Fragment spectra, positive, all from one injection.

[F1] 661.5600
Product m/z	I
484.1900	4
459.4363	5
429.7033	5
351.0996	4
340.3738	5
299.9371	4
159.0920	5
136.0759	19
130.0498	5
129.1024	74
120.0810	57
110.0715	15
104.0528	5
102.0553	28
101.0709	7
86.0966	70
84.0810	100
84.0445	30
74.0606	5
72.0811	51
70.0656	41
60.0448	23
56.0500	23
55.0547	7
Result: By mass alone: 136.0759 C8H10NO+, 130.0498 C5H8NO3+, 129.1024 C6H13N2O+, 120.0810 C8H10N+, 110.0715 C5H8N3+, 102.0553 C4H8NO2+, 101.0709 C4H9N2O+, 86.0966 C5H12N+, 84.0810 C5H10N+, 84.0445 C4H6NO+, 72.0811 C4H10N+, 70.0656 C4H8N+, 60.0448 C2H6NO+, 56.0500 C3H6N+, 55.0547 C4H7+. Possible markers: 136.0759 (tyrosine immonium), 120.0810 (phenylalanine immonium), 110.0715 (histidine immonium). Elutes at 4.0 min.

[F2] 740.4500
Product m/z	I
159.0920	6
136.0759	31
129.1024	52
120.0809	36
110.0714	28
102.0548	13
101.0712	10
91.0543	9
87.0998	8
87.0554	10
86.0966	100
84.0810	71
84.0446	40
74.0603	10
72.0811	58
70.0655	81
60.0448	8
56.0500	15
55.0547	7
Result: By mass alone: 159.0920 C10H11N2+, 136.0759 C8H10NO+, 129.1024 C6H13N2O+, 120.0809 C8H10N+, 110.0714 C5H8N3+, 102.0548 C4H8NO2+, 101.0712 C4H9N2O+, 91.0543 C7H7+, 87.0554 C3H7N2O+, 86.0966 C5H12N+, 84.0810 C5H10N+, 84.0446 C4H6NO+, 74.0603 C3H8NO+, 72.0811 C4H10N+, 70.0655 C4H8N+, 60.0448 C2H6NO+, 56.0500 C3H6N+, 55.0547 C4H7+. Possible markers: 136.0759 (tyrosine immonium), 120.0809 (phenylalanine immonium), 110.0714 (histidine immonium). Elutes at 4.6 min.

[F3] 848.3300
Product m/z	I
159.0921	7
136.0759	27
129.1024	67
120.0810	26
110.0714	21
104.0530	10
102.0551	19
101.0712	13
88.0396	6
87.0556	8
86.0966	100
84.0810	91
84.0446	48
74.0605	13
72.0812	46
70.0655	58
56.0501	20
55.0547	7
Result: By mass alone: 159.0921 C10H11N2+, 136.0759 C8H10NO+, 129.1024 C6H13N2O+, 120.0810 C8H10N+, 110.0714 C5H8N3+, 102.0551 C4H8NO2+, 101.0712 C4H9N2O+, 88.0396 C3H6NO2+, 87.0556 C3H7N2O+, 86.0966 C5H12N+, 84.0810 C5H10N+, 84.0446 C4H6NO+, 74.0605 C3H8NO+, 72.0812 C4H10N+, 70.0655 C4H8N+, 56.0501 C3H6N+, 55.0547 C4H7+. Possible markers: 136.0759 (tyrosine immonium), 120.0810 (phenylalanine immonium), 110.0714 (histidine immonium). Elutes at 4.6 min.

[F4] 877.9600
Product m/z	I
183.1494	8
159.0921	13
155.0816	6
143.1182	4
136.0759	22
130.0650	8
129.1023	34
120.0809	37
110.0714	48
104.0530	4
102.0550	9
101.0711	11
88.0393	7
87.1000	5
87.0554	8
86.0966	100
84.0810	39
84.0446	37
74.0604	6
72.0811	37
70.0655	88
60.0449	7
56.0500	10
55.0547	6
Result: By mass alone: 159.0921 C10H11N2+, 155.0816 C7H11N2O2+, 136.0759 C8H10NO+, 130.0650 C9H8N+, 129.1023 C6H13N2O+, 120.0809 C8H10N+, 110.0714 C5H8N3+, 102.0550 C4H8NO2+, 101.0711 C4H9N2O+, 88.0393 C3H6NO2+, 87.0554 C3H7N2O+, 86.0966 C5H12N+, 84.0810 C5H10N+, 84.0446 C4H6NO+, 74.0604 C3H8NO+, 72.0811 C4H10N+, 70.0655 C4H8N+, 60.0449 C2H6NO+, 56.0500 C3H6N+, 55.0547 C4H7+. Possible markers: 136.0759 (tyrosine immonium), 120.0809 (phenylalanine immonium), 110.0714 (histidine immonium). Elutes at 4.8 min.

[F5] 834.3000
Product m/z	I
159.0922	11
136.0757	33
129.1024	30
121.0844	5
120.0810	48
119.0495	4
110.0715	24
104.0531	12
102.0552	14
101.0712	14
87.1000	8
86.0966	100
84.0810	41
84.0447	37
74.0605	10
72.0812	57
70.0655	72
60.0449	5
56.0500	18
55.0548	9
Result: By mass alone: 159.0922 C10H11N2+, 136.0757 C8H10NO+, 129.1024 C6H13N2O+, 120.0810 C8H10N+, 110.0715 C5H8N3+, 102.0552 C4H8NO2+, 101.0712 C4H9N2O+, 86.0966 C5H12N+, 84.0810 C5H10N+, 84.0447 C4H6NO+, 74.0605 C3H8NO+, 72.0812 C4H10N+, 70.0655 C4H8N+, 56.0500 C3H6N+, 55.0548 C4H7+. Possible markers: 136.0757 (tyrosine immonium), 120.0810 (phenylalanine immonium), 110.0715 (histidine immonium). Elutes at 5.3 min.

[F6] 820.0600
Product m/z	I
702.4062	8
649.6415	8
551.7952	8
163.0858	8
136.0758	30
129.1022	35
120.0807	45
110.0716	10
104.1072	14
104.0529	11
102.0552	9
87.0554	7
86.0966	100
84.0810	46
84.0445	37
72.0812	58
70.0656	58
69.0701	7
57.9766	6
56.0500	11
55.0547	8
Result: By mass alone: 136.0758 C8H10NO+, 129.1022 C6H13N2O+, 120.0807 C8H10N+, 110.0716 C5H8N3+, 104.1072 C5H14NO+, 102.0552 C4H8NO2+, 87.0554 C3H7N2O+, 86.0966 C5H12N+, 84.0810 C5H10N+, 84.0445 C4H6NO+, 72.0812 C4H10N+, 70.0656 C4H8N+, 69.0701 C5H9+, 56.0500 C3H6N+, 55.0547 C4H7+. Possible markers: 136.0758 (tyrosine immonium), 120.0807 (phenylalanine immonium), 86.0966 (leucine or isoleucine immonium). Elutes at 5.9 min.

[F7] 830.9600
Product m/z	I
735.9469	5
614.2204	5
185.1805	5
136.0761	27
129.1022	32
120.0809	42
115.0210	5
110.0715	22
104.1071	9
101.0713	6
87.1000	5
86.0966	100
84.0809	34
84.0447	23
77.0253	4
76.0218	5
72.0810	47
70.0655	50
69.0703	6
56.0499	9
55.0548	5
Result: By mass alone: 136.0761 C8H10NO+, 129.1022 C6H13N2O+, 120.0809 C8H10N+, 110.0715 C5H8N3+, 104.1071 C5H14NO+, 101.0713 C4H9N2O+, 86.0966 C5H12N+, 84.0809 C5H10N+, 84.0447 C4H6NO+, 72.0810 C4H10N+, 70.0655 C4H8N+, 69.0703 C5H9+, 56.0499 C3H6N+, 55.0548 C4H7+. Possible markers: 136.0761 (tyrosine immonium), 120.0809 (phenylalanine immonium), 110.0715 (histidine immonium). Elutes at 6.1 min.

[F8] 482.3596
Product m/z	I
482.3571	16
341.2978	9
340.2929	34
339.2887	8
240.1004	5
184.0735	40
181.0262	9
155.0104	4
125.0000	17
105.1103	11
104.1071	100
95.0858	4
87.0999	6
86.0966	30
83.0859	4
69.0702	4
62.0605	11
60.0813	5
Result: A weak lead: LPC O-16:0, C24H52NO6P, [M+H]+. Elutes at 6.4 min.
Fragment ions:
- 60.0813 C3H10N+
- 62.0605 C2H8NO+
- 69.0702 C5H9+
- 83.0859 C6H11+
- 86.0966 C5H12N+
- 95.0858 C7H11+
- 104.1071 C5H14NO+
- 125.0000 C2H6O4P+
- 155.0104 C3H8O5P+
- 181.0262 C5H10O5P+
- 184.0735 C5H15NO4P+
- 240.1004 C8H19NO5P+
- 339.2887 C21H39O3+ (C3H14NO3P lost)
- 482.3571 precursor

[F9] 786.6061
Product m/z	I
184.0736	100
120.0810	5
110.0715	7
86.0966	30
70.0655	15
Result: By mass alone: 120.0810 C8H10N+, 110.0715 C5H8N3+, 86.0966 C5H12N+, 70.0655 C4H8N+. Elutes at 6.6 min.

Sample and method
Organism: Mus musculus
Acquired on: Q Exactive
This injection: method: reverse phase C18, positive ESI, Q Exactive; material: colon; extract: methanol-water (1:1)
Study: ABX 3D Mouse Plates 1-16
